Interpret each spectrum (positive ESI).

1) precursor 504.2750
strong (>30%): 148.0039
medium (5-30%): 86.0966 [C5H12N+] 486.2661 [C26H41NNaO4S+ (loss of H2O)]
weak (<5%): 70.0656 72.0812 84.0809 110.0718 116.0705 120.0809 126.0221 129.1030 487.2678
Interpretation: Ion formula probably C26H43NNaO5S+. Likely class: Steroids and steroid derivatives. Estimated probability 0.78. Retention time: 4.0 min.
Possible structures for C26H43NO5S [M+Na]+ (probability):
  CC(CCC(=O)NCCS(=O)(=O)O)C1CCC2C3CC=C4CC(O)CCC4(C)C3CCC12C, p=17%
  not listed, p=83%

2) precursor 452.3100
strong (>30%): 110.0713 [C5H8N3+] 452.3115 [C24H42N3O5+ (precursor)]
medium (5-30%): 70.0654 [C4H8N+] 83.0605 [C4H7N2+] 86.0967 [C5H12N+] 95.0603 [C5H7N2+] 120.0809 [C8H10N+] 156.0765 [C6H10N3O2+] 406.3076 [C23H40N3O3+ (loss of CH2O2)]
weak (<5%): 72.0811 [C4H10N+] 84.0444 [C4H6NO+] 84.0814 [C5H10N+] 112.0869 [C5H10N3+] 133.1020 [C10H13+]
Interpretation: Ion formula probably C24H42N3O5+. Estimated probability 0.62. Retention time: 4.1 min.
Possible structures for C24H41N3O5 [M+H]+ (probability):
  O=C(O)CCCCCCCCCCCCCCCCC(=O)NC(Cc1cnc[nH]1)C(=O)O (in silico), p=21%
  not listed, p=79%

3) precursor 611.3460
strong (>30%): 180.1020 [C10H14NO2+] 303.1701 [C17H23N2O3+]
medium (5-30%): 70.0656 [C4H8N+] 72.0812 [C4H10N+] 86.0967 [C5H12N+] 124.0757 [C7H10NO+] 181.1051 304.1746
weak (<5%): 63.9379 63.9657 73.0988 75.9253 87.0125 110.0719 116.0700 120.0813 [C8H10N+] 131.9356 148.1875 393.8195 402.9189
Interpretation: Ion formula probably C33H47N4O7+. A better scan would help confirm this. Estimated probability 0.82. Retention time: 4.2 min.

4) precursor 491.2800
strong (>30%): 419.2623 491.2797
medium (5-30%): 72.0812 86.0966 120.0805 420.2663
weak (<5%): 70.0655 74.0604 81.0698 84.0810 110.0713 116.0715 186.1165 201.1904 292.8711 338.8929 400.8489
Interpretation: Fragments with one fitting formula: 120.0805 C8H10N+, 110.0713 C5H8N3+, 86.0966 C5H12N+, 81.0698 C6H9+, 72.0812 C4H10N+, 70.0655 C4H8N+. Commonly read as 86.0966 (leucine or isoleucine immonium), though other structures fit. Retention time: 4.0 min.

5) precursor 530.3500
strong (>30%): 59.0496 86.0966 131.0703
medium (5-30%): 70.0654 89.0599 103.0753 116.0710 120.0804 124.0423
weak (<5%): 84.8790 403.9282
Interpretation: Tentative formulas, best first: C28H52NO6S+, score 0.82. If right, neutral C28H51NO6S, [M+H]+. If C28H52NO6S+: main product ions: 131.0703 C6H11O3+, 124.0423 C3H10NO2S+, 120.0804 C8H10N+, 116.0710 C5H10NO2+, 103.0753 C5H11O2+, 86.0966 C5H12N+, 70.0654 C4H8N+, 59.0496 C3H7O+. Retention time: 4.1 min.

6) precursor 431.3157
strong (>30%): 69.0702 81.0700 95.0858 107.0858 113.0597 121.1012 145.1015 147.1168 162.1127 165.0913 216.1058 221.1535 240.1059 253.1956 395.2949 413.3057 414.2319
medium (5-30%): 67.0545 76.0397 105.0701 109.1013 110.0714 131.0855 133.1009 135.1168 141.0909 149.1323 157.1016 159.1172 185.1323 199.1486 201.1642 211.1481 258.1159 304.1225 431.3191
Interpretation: Losses from the precursor: H2O to 413.3057, 2 H2O to 395.2949. Fragments with one fitting formula: 162.1127 C7H16NO3+, 159.1172 C12H15+, 157.1016 C12H13+, 149.1323 C11H17+, 147.1168 C11H15+, 145.1015 C11H13+, 135.1168 C10H15+, 133.1009 C10H13+, 131.0855 C10H11+, 121.1012 C9H13+, 109.1013 C8H13+, 107.0858 C8H11+, 105.0701 C8H9+, 95.0858 C7H11+, 81.0700 C6H9+, 76.0397 C2H6NO2+, 69.0702 C5H9+, 67.0545 C5H7+. Retention time: 4.1 min.

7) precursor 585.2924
strong (>30%): 86.0965 [C5H12N+] 116.0703 [C5H10NO2+] 120.0810 [C8H10N+] 182.0813 [C9H12NO3+] 295.1643 [C15H23N2O4+] 323.1597 [C16H23N2O5+]
medium (5-30%): 70.0654 [C4H8N+] 72.0811 [C4H10N+] 74.0604 [C3H8NO+] 84.0446 [C4H6NO+] 84.0808 [C5H10N+] 91.0540 [C7H7+] 92.0457 101.0708 [C4H9N2O+] 104.0526 106.8770 110.0714 [C5H8N3+] 115.8702 136.0757 [C8H10NO+] 154.0861 [C8H12NO2+] 171.0773 [C7H11N2O3+] 210.0774 296.1694
Interpretation: C30H41N4O8+; most likely C30H40N4O8 as [M+H]+. No structure assigned. Estimated probability 0.74. Retention time: 4.1 min.

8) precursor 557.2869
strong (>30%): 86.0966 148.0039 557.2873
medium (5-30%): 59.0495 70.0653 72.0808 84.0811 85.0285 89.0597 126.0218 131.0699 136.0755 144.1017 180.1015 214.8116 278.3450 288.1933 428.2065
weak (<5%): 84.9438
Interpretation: Fragments with one fitting formula: 89.0597 C4H9O2+, 86.0966 C5H12N+, 85.0285 C4H5O2+, 84.0811 C5H10N+, 72.0808 C4H10N+, 70.0653 C4H8N+, 59.0495 C3H7O+. Commonly read as 86.0966 (leucine or isoleucine immonium), though other structures fit. Retention time: 4.1 min.

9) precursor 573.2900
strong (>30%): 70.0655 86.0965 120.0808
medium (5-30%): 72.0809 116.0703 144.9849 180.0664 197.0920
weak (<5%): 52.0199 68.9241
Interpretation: Fragments with one fitting formula: 120.0808 C8H10N+, 116.0703 C5H10NO2+, 86.0965 C5H12N+, 72.0809 C4H10N+, 70.0655 C4H8N+. Commonly read as 120.0808 (phenylalanine immonium), 86.0965 (leucine or isoleucine immonium), 70.0655 (proline immonium), though other structures fit. Retention time: 4.0 min.

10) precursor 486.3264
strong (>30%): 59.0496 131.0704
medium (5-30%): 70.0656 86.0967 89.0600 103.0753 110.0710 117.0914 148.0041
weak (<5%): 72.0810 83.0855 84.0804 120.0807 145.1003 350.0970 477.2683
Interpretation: Fragments with one fitting formula: 131.0704 C6H11O3+, 117.0914 C6H13O2+, 110.0710 C5H8N3+, 89.0600 C4H9O2+, 86.0967 C5H12N+, 70.0656 C4H8N+, 59.0496 C3H7O+. Commonly read as 86.0967 (leucine or isoleucine immonium), though other structures fit. Retention time: 4.1 min.

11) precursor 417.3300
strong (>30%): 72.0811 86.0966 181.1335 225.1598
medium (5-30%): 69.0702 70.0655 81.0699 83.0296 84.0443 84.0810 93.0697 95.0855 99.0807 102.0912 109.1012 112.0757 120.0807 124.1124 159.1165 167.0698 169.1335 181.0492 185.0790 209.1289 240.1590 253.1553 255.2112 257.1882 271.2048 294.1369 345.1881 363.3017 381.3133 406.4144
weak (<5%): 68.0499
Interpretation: Fragments with one fitting formula: 159.1165 C12H15+, 124.1124 C8H14N+, 120.0807 C8H10N+, 112.0757 C6H10NO+, 109.1012 C8H13+, 99.0807 C6H11O+, 95.0855 C7H11+, 93.0697 C7H9+, 86.0966 C5H12N+, 84.0810 C5H10N+, 84.0443 C4H6NO+, 81.0699 C6H9+, 72.0811 C4H10N+, 70.0655 C4H8N+, 69.0702 C5H9+. Commonly read as 86.0966 (leucine or isoleucine immonium), though other structures fit. Tentative formulas, best first: C22H45N2O5+, score 0.15. Retention time: 4.0 min.

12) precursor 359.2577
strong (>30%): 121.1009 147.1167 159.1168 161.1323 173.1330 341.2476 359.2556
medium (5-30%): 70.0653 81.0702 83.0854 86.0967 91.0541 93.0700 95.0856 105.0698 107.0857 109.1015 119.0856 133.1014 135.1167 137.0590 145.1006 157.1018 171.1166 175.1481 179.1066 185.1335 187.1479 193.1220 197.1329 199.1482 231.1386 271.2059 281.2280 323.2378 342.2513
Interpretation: Losses from the precursor: H2O to 341.2476, 2 H2O to 323.2378. Fragments with one fitting formula: 173.1330 C13H17+, 171.1166 C13H15+, 161.1323 C12H17+, 159.1168 C12H15+, 157.1018 C12H13+, 147.1167 C11H15+, 145.1006 C11H13+, 135.1167 C10H15+, 133.1014 C10H13+, 121.1009 C9H13+, 119.0856 C9H11+, 109.1015 C8H13+, 107.0857 C8H11+, 105.0698 C8H9+, 95.0856 C7H11+, 93.0700 C7H9+, 91.0541 C7H7+, 86.0967 C5H12N+, 83.0854 C6H11+, 81.0702 C6H9+, 70.0653 C4H8N+. Retention time: 4.1 min.

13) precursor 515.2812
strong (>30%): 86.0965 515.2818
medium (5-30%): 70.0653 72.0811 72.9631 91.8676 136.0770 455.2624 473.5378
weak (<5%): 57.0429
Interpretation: Losses from the precursor: C2H4O2 to 455.2624. Fragments with one fitting formula: 86.0965 C5H12N+, 72.0811 C4H10N+, 70.0653 C4H8N+. Commonly read as 86.0965 (leucine or isoleucine immonium), 70.0653 (proline immonium), though other structures fit. Retention time: 4.0 min.

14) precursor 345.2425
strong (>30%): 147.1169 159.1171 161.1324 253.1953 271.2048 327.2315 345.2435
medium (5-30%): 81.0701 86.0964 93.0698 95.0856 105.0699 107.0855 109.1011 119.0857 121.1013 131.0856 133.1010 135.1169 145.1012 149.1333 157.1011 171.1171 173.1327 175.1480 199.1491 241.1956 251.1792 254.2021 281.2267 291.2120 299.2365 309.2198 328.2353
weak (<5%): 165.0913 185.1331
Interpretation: Losses from the precursor: H2O to 327.2315, CH2O2 to 299.2365, CH2O2 + H2O to 281.2267. Fragments with one fitting formula: 173.1327 C13H17+, 171.1171 C13H15+, 161.1324 C12H17+, 159.1171 C12H15+, 157.1011 C12H13+, 149.1333 C11H17+, 147.1169 C11H15+, 145.1012 C11H13+, 135.1169 C10H15+, 133.1010 C10H13+, 131.0856 C10H11+, 121.1013 C9H13+, 119.0857 C9H11+, 109.1011 C8H13+, 107.0855 C8H11+, 105.0699 C8H9+, 95.0856 C7H11+, 93.0698 C7H9+, 86.0964 C5H12N+, 81.0701 C6H9+. Retention time: 4.1 min.

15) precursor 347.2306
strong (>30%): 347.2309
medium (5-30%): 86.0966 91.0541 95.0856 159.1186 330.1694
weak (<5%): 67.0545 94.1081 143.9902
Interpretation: Fragments with one fitting formula: 95.0856 C7H11+, 91.0541 C7H7+, 86.0966 C5H12N+, 67.0545 C5H7+. Commonly read as 91.0541 (benzyl or tropylium), 86.0966 (leucine or isoleucine immonium), though other structures fit. Retention time: 4.1 min.

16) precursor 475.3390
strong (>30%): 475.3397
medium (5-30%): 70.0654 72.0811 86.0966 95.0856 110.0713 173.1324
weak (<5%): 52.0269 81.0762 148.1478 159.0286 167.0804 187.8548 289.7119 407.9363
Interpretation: Fragments with one fitting formula: 173.1324 C13H17+, 110.0713 C5H8N3+, 95.0856 C7H11+, 86.0966 C5H12N+, 72.0811 C4H10N+, 70.0654 C4H8N+. Commonly read as 110.0713 (histidine immonium), 86.0966 (leucine or isoleucine immonium), 70.0654 (proline immonium), though other structures fit. Retention time: 4.0 min.

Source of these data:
Organism: Mus musculus
Mass spectrometer: Q Exactive
Preparation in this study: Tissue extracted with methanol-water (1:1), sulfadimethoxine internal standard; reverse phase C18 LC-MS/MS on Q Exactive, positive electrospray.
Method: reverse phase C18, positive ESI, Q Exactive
Extract: methanol-water (1:1)
Title: ABX 3D Mouse Plates 1-16
Tags: 3DMouse
